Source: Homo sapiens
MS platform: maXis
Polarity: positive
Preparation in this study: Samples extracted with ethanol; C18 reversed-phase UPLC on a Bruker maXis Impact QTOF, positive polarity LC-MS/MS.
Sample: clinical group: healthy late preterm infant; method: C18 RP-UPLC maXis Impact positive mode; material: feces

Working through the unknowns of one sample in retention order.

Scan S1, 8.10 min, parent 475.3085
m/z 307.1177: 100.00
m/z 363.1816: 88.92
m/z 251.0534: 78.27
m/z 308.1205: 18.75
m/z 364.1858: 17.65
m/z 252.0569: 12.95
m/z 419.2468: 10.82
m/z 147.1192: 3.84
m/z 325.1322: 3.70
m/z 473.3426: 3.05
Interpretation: Formula candidates: C28H43O6+, score 0.27. Losses from the precursor: C4H8 to 419.2468.

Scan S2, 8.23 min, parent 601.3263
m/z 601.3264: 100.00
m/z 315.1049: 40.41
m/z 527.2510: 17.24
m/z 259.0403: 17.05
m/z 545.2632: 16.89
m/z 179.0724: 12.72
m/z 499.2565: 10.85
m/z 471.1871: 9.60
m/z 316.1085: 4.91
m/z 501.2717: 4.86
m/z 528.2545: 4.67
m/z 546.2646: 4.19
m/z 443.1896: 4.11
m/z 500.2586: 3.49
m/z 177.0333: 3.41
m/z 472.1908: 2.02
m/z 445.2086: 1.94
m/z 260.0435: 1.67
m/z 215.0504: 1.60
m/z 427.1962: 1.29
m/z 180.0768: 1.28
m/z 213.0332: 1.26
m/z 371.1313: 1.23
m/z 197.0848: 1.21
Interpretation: Formula candidates: C30H49O12+, score 0.09. Losses from the precursor: C4H8 to 545.2632.

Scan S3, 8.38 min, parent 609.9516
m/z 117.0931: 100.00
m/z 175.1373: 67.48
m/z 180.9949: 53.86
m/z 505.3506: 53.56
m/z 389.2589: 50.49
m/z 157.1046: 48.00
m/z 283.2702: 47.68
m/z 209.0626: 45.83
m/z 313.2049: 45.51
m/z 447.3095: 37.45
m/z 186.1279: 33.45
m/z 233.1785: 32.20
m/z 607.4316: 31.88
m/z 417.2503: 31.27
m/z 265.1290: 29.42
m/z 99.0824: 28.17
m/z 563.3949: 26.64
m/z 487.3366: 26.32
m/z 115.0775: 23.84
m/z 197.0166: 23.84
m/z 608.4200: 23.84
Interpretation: Small ions: 117.0931 C6H13O2+, 99.0824 C6H11O+.

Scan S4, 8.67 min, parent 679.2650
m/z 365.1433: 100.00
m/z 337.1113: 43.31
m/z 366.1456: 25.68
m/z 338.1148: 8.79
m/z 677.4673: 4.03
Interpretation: Formula candidates: C33H43O15+, score 0.14.

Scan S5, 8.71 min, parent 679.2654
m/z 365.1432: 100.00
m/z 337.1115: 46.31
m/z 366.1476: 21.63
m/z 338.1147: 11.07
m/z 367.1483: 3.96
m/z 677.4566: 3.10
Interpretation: Formula candidates: C33H43O15+, score 0.12.

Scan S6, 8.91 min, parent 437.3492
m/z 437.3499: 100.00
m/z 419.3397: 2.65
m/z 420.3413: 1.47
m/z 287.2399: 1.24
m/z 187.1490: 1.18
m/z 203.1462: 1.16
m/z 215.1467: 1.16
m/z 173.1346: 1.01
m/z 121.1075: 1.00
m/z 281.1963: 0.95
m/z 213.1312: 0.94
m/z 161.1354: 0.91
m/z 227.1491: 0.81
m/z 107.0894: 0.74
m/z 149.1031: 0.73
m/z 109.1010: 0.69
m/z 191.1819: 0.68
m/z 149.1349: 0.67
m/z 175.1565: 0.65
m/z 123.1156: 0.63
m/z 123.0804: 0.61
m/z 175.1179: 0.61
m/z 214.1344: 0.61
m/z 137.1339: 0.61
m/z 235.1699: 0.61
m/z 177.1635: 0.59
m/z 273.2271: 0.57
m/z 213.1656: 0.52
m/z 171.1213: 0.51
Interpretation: Losses from the precursor: H2O to 419.3397. Small ions: 137.1339 C10H17+.

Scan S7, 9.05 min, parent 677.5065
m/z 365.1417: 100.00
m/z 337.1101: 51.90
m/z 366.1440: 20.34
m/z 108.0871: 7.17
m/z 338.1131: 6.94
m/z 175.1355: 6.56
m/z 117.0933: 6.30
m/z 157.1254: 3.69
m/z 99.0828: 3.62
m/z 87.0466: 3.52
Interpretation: Tentative composition C37H70N2NaO7+. A better scan would help confirm this.

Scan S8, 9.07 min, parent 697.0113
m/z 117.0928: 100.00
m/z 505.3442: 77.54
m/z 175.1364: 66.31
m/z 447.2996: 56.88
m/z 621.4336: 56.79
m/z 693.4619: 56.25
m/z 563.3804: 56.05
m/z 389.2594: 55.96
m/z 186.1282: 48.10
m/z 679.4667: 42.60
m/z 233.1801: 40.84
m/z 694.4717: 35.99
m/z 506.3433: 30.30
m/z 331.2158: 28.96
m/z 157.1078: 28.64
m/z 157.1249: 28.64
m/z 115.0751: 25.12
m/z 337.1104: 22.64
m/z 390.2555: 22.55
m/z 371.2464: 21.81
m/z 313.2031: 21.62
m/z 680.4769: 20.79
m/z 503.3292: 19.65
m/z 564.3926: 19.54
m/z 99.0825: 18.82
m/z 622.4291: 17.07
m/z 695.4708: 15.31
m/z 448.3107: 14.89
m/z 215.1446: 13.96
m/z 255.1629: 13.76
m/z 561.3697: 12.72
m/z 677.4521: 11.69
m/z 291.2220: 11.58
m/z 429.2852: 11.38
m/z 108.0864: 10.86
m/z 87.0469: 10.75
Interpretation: Small ions: 117.0928 C6H13O2+, 99.0825 C6H11O+.

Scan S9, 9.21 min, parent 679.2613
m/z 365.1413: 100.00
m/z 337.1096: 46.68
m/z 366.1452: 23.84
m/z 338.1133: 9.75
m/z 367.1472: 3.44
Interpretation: Formula candidates: C33H43O15+, score 0.36.

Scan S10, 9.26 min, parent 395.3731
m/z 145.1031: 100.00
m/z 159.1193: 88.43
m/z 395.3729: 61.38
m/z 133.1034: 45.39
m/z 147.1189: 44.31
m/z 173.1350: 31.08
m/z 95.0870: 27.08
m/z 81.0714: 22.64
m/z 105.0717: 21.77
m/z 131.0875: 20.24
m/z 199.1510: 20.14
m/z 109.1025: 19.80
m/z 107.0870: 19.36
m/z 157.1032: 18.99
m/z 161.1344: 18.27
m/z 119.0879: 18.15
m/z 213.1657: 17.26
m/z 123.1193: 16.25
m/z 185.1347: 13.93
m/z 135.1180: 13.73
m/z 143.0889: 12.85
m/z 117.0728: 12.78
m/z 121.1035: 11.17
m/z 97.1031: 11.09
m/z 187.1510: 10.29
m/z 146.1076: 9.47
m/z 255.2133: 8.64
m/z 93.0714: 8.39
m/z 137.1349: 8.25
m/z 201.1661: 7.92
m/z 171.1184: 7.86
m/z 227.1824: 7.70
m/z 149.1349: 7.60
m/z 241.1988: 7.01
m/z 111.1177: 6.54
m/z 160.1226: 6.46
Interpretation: Small ions: 135.1180 C10H15+, 111.1177 C8H15+, 109.1025 C8H13+, 107.0870 C8H11+, 97.1031 C7H13+, 95.0870 C7H11+, 93.0714 C7H9+, 81.0714 C6H9+.

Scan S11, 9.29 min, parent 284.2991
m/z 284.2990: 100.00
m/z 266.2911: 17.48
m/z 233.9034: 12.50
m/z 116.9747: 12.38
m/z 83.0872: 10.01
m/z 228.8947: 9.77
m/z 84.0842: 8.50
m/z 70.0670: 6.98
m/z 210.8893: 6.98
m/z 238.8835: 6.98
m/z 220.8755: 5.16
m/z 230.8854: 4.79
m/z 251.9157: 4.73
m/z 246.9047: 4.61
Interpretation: Reads as inorganic or metal-containing ion. A better scan would help confirm this.

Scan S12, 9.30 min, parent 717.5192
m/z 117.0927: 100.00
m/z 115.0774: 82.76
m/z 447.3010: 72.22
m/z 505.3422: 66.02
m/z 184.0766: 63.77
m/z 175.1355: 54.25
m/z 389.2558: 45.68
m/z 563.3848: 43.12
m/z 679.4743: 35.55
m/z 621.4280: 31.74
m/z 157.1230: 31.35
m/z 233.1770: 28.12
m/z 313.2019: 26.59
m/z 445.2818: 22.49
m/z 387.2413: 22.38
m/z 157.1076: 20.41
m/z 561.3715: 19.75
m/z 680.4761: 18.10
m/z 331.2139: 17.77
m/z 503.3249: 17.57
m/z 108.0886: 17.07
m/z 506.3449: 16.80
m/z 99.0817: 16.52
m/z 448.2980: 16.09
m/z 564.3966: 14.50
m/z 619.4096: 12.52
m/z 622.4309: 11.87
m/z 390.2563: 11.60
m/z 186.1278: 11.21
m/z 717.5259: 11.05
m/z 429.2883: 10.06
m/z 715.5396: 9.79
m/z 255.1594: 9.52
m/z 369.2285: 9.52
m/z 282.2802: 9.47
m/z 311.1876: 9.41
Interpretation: Formula candidates: C38H74N2O8P+, score 0.13. Small ions: 115.0774 C6H11O2+.

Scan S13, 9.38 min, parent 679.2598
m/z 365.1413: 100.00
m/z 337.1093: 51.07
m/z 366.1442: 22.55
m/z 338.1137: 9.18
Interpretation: Formula candidates: C33H43O15+, score 0.45.

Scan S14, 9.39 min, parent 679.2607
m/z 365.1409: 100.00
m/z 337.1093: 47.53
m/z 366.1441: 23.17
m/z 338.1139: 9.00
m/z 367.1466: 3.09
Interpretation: Formula candidates: C33H43O15+, score 0.41.

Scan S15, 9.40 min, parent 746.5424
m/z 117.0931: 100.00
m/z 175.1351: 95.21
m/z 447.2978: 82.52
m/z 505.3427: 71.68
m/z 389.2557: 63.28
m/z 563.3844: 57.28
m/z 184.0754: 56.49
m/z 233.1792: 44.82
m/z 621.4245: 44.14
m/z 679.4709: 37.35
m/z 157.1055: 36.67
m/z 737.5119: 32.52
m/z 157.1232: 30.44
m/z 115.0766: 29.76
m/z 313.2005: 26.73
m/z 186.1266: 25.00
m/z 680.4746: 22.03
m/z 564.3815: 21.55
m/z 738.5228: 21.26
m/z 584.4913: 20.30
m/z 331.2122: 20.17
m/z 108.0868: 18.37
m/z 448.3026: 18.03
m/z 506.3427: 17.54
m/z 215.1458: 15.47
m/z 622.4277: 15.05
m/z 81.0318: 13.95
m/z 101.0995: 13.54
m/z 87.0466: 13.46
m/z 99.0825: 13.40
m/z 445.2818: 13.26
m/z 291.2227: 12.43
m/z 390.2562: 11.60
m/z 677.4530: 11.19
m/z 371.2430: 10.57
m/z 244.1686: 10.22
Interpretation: Formula candidates: C40H76NO11+, score 0.15. Losses from the precursor: C6H10O5 to 584.4913. Small ions: 117.0931 C6H13O2+, 99.0825 C6H11O+.

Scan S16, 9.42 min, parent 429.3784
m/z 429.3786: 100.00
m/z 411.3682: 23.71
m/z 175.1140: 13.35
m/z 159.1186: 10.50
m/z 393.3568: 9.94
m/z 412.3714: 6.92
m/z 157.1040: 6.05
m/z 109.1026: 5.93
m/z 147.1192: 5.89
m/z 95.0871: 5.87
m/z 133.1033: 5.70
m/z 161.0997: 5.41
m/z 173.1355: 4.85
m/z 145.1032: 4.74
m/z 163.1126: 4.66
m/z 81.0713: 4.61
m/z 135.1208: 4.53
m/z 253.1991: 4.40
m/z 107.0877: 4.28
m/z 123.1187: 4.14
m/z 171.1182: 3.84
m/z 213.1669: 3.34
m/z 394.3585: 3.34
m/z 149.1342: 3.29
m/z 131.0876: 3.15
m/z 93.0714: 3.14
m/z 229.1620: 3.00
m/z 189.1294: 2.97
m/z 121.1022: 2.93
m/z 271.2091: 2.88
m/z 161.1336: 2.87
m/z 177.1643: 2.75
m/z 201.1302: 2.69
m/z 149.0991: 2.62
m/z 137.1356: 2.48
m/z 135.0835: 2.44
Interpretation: Ion formula C29H49O2+; adduct and structure open. Likely class: Steroids and steroid derivatives.
Peak assignments: 81.0713: C6H9+; 93.0714: C7H9+; 95.0871: C7H11+; 109.1026: C8H13+; 121.1022: C9H13+; 123.1187: C9H15+; 131.0876: C10H11+; 133.1033: C10H13+; 145.1032: C11H13+; 149.1342: C11H17+; 159.1186: C12H15+; 161.1336: C12H17+; 163.1126: C11H15O+; 171.1182: C13H15+; 175.1140: C12H15O+; 177.1643: C13H21+; 189.1294: C13H17O+; 271.2091: C19H27O+ (C10H22O lost); 393.3568: C29H45+ (2 H2O lost); 429.3786: C29H49O2+ (precursor)
